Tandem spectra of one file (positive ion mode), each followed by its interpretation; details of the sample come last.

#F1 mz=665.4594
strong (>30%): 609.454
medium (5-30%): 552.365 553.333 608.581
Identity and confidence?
Best ion formula, uncertain: C42H64O4P+. The selected precursor is its M+2 isotope peak. tR 57.3 min.

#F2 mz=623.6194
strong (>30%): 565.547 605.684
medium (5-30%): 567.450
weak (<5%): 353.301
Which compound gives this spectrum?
Likely inorganic or metal-containing ion. A better scan would help confirm this. tR 58.5 min.

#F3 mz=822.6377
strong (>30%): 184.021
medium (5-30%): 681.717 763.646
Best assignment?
Best ion formula, uncertain: C48H89NO7P+. tR 58.8 min.

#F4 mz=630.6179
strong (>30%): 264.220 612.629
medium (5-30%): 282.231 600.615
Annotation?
The ion is C42H80NO2+. A better scan would help confirm this. Much of the strong signal is not assigned to this ion. tR 58.4 min.

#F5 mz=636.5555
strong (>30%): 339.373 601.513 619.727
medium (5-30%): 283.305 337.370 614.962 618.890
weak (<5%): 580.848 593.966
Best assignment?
Best ion formula, uncertain: C39H74NO5+. Much of the strong signal is not assigned to this ion. tR 57.9 min.

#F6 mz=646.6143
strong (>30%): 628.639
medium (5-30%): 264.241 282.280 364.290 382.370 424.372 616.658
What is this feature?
The ion is C42H80NO3+. A better scan would help confirm this. Much of the strong signal is not assigned to this ion. tR 58.8 min.

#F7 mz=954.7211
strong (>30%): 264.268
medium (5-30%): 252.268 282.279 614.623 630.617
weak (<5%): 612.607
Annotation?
A weak lead: Hex2Cer 42:2;O2, C54H101NO13, [M+H-H2O]+. tR 58.3 min.
Peak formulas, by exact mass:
630.617 C42H80NO2+
614.623 C42H80NO+
612.607 C42H78NO+
282.279 C18H36NO+
264.268 C18H34N+
252.268 C17H34N+

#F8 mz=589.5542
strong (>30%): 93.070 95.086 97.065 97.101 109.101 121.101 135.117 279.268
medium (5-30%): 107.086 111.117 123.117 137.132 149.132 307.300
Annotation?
Ion C39H73O3+, likely [M+H]+ of C39H72O3; structure open. tR 59.0 min.
Peak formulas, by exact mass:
307.300 C21H39O+
279.268 C19H35O+
149.132 C11H17+
137.132 C10H17+
135.117 C10H15+
123.117 C9H15+
121.101 C9H13+
111.117 C8H15+
109.101 C8H13+
107.086 C8H11+
97.101 C7H13+
97.065 C6H9O+
95.086 C7H11+
93.070 C7H9+

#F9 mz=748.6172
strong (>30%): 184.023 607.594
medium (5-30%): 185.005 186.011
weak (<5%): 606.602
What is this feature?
Best ion formula, uncertain: C42H87NO7P+. A better scan would help confirm this. tR 57.5 min.

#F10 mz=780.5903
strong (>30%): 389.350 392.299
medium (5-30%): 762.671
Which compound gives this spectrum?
Best ion formula, uncertain: C45H83NO7P+. tR 59.0 min.

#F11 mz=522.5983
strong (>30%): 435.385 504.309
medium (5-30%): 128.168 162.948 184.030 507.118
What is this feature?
Best ion formula, uncertain: C36H76N+. tR 58.8 min.

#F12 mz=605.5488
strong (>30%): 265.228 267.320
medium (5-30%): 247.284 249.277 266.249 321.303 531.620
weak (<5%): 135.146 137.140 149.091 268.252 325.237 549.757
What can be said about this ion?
The ion is C39H73O4+. A better scan would help confirm this. tR 57.5 min.

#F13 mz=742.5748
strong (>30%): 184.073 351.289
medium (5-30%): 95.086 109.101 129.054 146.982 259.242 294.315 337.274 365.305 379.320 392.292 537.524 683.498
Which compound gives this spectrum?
Best ion formula, uncertain: C42H81NO7P+. tR 59.1 min.
Peak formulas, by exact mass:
683.498 C39H72O7P+ (C3H9N lost)
537.524 C35H69O3+
392.292 C20H43NO4P+
379.320 C24H43O3+
365.305 C23H41O3+
351.289 C22H39O3+
337.274 C21H37O3+
294.315 C20H40N+
259.242 C19H31+
184.073 C5H15NO4P+
129.054 C6H9O3+
109.101 C8H13+
95.086 C7H11+

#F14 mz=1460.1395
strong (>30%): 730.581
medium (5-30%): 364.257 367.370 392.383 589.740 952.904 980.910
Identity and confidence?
The ion is C82H161N2O14P2+. Another ion of the same compound would help confirm this. Much of the strong signal is not assigned to this ion. tR 59.0 min.

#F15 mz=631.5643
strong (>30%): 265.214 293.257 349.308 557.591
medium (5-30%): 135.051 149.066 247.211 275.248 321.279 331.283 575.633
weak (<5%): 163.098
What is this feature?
The ion is C41H75O4+. A better scan would help confirm this. tR 57.8 min.

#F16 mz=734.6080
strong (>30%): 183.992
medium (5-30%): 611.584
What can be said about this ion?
Ranked ion formulas (unconfirmed): C41H85NO7P+ 0.10. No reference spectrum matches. tR 57.9 min.

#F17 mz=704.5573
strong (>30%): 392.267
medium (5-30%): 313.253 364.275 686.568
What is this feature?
The ion is C39H79NO7P+. Likely class: Glycerophospholipids. A better scan would help confirm this. tR 58.9 min.
Peak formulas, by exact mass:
313.253 C22H33O+

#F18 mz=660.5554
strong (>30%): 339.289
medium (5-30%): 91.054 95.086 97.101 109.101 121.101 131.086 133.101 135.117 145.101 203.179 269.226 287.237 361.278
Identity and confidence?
Best ion formula, uncertain: C41H74NO5+. tR 57.7 min.
Peak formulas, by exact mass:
361.278 C26H35N+•
339.289 C21H39O3+
287.237 C20H31O+
269.226 C20H29+
203.179 C15H23+
145.101 C11H13+
135.117 C10H15+
133.101 C10H13+
131.086 C10H11+
121.101 C9H13+
109.101 C8H13+
97.101 C7H13+
95.086 C7H11+
91.054 C7H7+

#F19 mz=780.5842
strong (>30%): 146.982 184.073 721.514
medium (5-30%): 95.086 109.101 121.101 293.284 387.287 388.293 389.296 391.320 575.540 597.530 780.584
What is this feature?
Low-mass fragments fit 121.101 C9H13+, 109.101 C8H13+, 95.086 C7H11+. No confident formula. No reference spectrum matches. tR 58.0 min.

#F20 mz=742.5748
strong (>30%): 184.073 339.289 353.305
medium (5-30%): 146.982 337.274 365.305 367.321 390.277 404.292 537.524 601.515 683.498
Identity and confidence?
Best ion formula, uncertain: C42H81NO7P+. tR 58.0 min.
Peak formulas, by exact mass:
683.498 C39H72O7P+ (C3H9N lost)
537.524 C35H69O3+
404.292 C21H43NO4P+
390.277 C20H41NO4P+
367.321 C23H43O3+
365.305 C23H41O3+
353.305 C22H41O3+
339.289 C21H39O3+
337.274 C21H37O3+
184.073 C5H15NO4P+

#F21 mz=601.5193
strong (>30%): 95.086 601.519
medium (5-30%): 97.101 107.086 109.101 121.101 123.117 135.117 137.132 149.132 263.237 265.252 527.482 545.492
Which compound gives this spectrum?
Ion C39H69O4+, likely [M+H-H2O]+ of C39H70O5; structure open. tR 58.0 min.
Peak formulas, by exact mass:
601.519 C39H69O4+ (precursor)
545.492 C36H65O3+ (C3H4O lost)
527.482 C36H63O2+ (C3H6O2 lost)
265.252 C18H33O+
263.237 C18H31O+
149.132 C11H17+
137.132 C10H17+
135.117 C10H15+
123.117 C9H15+
121.101 C9H13+
109.101 C8H13+
107.086 C8H11+
97.101 C7H13+
95.086 C7H11+

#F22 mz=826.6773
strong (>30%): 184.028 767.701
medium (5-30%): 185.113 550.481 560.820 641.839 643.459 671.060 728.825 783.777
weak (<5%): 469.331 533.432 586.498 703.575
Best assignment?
Best ion formula, uncertain: C48H92NO9+. Another ion of the same compound would help confirm this. Much of the strong signal is not assigned to this ion. tR 58.7 min.

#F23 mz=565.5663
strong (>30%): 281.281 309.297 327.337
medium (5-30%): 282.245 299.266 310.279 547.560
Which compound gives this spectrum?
The ion is C36H73N2O2+. A better scan would help confirm this. Much of the strong signal is not assigned to this ion. tR 58.5 min.

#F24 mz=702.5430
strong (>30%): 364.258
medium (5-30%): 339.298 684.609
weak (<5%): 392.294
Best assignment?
Best ion formula, uncertain: C39H77NO7P+. A better scan would help confirm this. tR 58.2 min.

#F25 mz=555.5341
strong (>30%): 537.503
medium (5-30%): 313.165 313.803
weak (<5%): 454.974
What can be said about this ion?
Likely inorganic or metal-containing ion. tR 57.3 min.

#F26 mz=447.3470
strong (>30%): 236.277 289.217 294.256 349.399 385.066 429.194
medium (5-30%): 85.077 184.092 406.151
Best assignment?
Ion C28H47O4+, likely [M+H]+ of C28H46O4; structure open. tR 58.7 min.

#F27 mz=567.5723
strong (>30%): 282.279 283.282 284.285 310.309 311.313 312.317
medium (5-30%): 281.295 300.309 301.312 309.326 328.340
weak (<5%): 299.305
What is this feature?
The ion is C36H73N2O2+. The selected precursor is its M+2 isotope peak. tR 58.6 min.

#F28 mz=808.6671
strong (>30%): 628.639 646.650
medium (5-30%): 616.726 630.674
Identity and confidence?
Ion C48H90NO8+, likely [M+H]+ of C48H89NO8; structure open. Likely class: Sphingolipids. A better scan would help confirm this. tR 58.7 min.
Peak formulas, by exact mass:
646.650 C43H84NO2+
628.639 C43H82NO+

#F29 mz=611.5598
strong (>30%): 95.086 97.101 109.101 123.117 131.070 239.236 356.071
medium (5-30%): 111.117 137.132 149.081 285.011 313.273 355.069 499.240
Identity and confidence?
Best ion formula, uncertain: C38H75O5+. tR 58.6 min.
Peak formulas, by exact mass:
313.273 C19H37O3+
239.236 C16H31O+
149.081 C6H13O4+
137.132 C10H17+
131.070 C6H11O3+
123.117 C9H15+
111.117 C8H15+
109.101 C8H13+
97.101 C7H13+
95.086 C7H11+

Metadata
Sample origin: Homo sapiens
Instrument: LTQ Orbitrap Velos
Strain: Calu-3
Method: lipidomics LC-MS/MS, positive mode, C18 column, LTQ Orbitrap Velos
Treatment: mock infection
Extract: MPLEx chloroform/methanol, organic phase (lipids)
Time: 48 h
Material: cultured lung cells, lipid extract
Title: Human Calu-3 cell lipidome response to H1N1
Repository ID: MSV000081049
